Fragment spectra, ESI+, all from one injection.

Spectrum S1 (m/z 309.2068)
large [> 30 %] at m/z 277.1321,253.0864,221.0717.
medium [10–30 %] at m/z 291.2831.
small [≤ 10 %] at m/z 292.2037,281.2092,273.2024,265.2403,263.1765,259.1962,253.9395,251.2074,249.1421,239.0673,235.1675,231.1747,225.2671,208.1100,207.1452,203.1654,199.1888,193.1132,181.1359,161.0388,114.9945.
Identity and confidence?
Ion formula C18H29O4+; adduct and structure open. This scan alone may not settle the call. Some main peaks are unassigned, so the spectrum may be mixed. Elutes at 10.4 min.

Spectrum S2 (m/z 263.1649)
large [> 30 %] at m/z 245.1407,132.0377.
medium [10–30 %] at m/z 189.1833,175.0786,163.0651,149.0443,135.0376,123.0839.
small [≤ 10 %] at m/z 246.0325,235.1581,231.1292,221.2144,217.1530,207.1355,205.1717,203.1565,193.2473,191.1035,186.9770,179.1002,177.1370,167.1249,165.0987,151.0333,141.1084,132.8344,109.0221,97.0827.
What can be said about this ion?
Ion formula C16H23O3+; adduct and structure open. This scan alone may not settle the call. Some main peaks are unassigned, so the spectrum may be mixed. Elutes at 10.5 min.

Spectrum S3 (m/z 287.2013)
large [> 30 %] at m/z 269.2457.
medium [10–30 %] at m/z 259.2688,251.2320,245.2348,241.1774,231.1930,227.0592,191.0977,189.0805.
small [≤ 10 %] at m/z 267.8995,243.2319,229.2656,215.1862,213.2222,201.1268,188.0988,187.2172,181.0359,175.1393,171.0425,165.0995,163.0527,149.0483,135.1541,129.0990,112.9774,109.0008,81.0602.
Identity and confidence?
Ion formula C19H27O2+; adduct and structure open. This scan alone may not settle the call. Some main peaks are unassigned, so the spectrum may be mixed. Elutes at 11.0 min.

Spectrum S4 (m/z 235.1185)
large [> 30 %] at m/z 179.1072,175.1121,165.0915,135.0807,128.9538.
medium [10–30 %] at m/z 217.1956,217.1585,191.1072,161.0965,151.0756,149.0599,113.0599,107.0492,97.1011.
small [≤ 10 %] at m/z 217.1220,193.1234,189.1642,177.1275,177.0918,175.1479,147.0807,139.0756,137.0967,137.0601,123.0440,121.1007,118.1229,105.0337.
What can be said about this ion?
Low-mass fragments fit 113.0599 C6H9O2+, 97.1011 C7H13+. Elutes at 11.0 min.

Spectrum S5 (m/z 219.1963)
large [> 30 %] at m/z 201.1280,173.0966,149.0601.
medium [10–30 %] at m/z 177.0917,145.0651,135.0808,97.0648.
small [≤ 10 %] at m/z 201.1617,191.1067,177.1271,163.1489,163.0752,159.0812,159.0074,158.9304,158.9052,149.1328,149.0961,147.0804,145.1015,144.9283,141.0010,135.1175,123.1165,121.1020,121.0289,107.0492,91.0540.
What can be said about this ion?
No confident match or formula. Elutes at 11.5 min.

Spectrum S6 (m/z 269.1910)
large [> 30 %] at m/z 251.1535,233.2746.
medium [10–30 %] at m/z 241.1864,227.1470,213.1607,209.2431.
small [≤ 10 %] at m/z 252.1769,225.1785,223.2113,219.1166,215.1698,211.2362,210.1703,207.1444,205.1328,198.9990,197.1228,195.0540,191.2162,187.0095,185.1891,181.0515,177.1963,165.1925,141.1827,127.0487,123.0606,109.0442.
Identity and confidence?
Ion formula probably C19H25O+. This scan alone may not settle the call. Some main peaks are unassigned, so the spectrum may be mixed. Elutes at 11.6 min.

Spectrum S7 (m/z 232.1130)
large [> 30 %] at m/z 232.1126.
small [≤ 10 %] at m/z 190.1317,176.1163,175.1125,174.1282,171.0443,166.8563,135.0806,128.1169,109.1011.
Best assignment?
Low-mass fragments fit 109.1011 C8H13+. Elutes at 11.6 min.

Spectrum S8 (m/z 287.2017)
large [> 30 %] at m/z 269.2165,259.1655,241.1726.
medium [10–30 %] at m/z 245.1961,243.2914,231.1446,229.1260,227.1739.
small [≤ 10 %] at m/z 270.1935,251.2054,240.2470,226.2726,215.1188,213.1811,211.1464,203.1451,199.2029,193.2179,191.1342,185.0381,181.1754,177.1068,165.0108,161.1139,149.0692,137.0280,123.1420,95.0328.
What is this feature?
Ion formula probably C19H27O2+. This scan alone may not settle the call. Some main peaks are unassigned, so the spectrum may be mixed. Elutes at 11.9 min.

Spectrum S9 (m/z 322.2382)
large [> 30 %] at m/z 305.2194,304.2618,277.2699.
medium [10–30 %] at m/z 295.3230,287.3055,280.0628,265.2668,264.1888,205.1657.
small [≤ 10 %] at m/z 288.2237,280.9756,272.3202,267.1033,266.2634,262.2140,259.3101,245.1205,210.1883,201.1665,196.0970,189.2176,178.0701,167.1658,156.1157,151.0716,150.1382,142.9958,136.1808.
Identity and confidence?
Ion formula probably C19H32NO3+. Some main peaks are unassigned, so the spectrum may be mixed. Elutes at 12.0 min.

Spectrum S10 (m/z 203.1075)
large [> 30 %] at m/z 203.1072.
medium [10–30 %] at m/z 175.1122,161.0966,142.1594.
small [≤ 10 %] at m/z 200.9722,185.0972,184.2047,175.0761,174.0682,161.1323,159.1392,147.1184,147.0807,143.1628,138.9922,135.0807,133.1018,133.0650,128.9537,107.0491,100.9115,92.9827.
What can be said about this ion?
Ion formula probably C13H15O2+. Estimated probability 0.86. Elutes at 12.0 min.
Peak assignments: 203.1072 precursor | 185.0972 C13H13O+ | 175.1122 C12H15O+ | 175.0761 C11H11O2+ | 161.0966 C11H13O+ | 147.0807 C10H11O+ | 135.0807 C9H11O+ | 133.1018 C10H13+ | 133.0650 C9H9O+

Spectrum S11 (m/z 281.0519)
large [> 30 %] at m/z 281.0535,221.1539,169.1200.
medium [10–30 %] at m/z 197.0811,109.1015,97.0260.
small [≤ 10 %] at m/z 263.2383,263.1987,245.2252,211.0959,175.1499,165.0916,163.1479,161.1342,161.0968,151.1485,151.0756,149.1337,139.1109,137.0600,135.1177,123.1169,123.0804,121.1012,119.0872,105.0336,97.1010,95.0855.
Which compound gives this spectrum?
Unknown. Elutes at 12.1 min.

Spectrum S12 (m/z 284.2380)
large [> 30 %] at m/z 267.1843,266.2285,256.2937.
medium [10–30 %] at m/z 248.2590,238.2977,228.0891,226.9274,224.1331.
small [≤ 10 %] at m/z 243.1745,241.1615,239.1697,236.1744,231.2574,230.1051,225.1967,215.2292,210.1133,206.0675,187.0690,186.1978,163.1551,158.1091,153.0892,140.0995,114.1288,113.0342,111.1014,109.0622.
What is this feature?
Losses from the precursor: H2O to 266.2285. Elutes at 12.2 min.

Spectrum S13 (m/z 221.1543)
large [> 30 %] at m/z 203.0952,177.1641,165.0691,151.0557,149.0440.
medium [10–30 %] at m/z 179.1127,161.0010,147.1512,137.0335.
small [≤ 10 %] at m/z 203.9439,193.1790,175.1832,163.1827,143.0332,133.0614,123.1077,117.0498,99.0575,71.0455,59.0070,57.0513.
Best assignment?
Ion formula C14H21O2+; adduct and structure open. This scan alone may not settle the call. Some main peaks are unassigned, so the spectrum may be mixed. Elutes at 12.4 min.

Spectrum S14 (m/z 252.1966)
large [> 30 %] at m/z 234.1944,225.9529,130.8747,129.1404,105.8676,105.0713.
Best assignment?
Ion formula probably C15H26NO2+. This scan alone may not settle the call. Elutes at 12.5 min.

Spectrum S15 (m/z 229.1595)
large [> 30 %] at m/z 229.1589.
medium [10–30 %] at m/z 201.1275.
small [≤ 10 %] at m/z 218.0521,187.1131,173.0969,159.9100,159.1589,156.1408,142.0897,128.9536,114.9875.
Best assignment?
Ion formula probably C16H21O+. Elutes at 12.6 min.

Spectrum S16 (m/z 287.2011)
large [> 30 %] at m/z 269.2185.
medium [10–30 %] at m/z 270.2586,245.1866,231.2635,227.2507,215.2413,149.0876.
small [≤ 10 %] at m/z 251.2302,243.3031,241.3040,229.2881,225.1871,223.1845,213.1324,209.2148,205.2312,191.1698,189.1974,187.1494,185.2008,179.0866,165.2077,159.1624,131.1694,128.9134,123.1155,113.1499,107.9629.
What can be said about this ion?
Ion formula C19H27O2+; adduct and structure open. This scan alone may not settle the call. Some main peaks are unassigned, so the spectrum may be mixed. Elutes at 13.0 min.

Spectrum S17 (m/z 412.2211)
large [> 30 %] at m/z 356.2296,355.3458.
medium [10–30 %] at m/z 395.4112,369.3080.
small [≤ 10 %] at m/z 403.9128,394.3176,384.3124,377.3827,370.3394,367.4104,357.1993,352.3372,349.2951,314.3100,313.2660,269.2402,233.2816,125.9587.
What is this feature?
Ion formula probably C21H31N3NaO4+. This ion alone may not settle the call. Estimated probability 0.67. Elutes at 13.2 min.
Peak assignments: 356.2296 C19H31N3NaO2+

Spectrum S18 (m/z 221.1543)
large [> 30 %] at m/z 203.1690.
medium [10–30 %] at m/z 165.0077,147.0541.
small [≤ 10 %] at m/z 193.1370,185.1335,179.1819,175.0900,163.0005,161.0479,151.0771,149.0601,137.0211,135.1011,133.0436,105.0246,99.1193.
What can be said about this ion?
Ion formula C14H21O2+; adduct and structure open. This scan alone may not settle the call. Some main peaks are unassigned, so the spectrum may be mixed. Elutes at 13.4 min.

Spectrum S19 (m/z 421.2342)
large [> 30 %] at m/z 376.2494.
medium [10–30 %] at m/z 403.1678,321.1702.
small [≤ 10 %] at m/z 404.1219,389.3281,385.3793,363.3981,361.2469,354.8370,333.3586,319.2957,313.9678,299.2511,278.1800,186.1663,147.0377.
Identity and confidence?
Ion formula C18H39NaO7P+; adduct and structure open. This scan alone may not settle the call. Some main peaks are unassigned, so the spectrum may be mixed. Elutes at 13.7 min.

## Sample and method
Organism or sample type: Homo sapiens
Instrument: LTQ Orbitrap Velos
Treatment: mock infection (no virus)
Time: 12 h
Material: primary lung fibroblasts
Method: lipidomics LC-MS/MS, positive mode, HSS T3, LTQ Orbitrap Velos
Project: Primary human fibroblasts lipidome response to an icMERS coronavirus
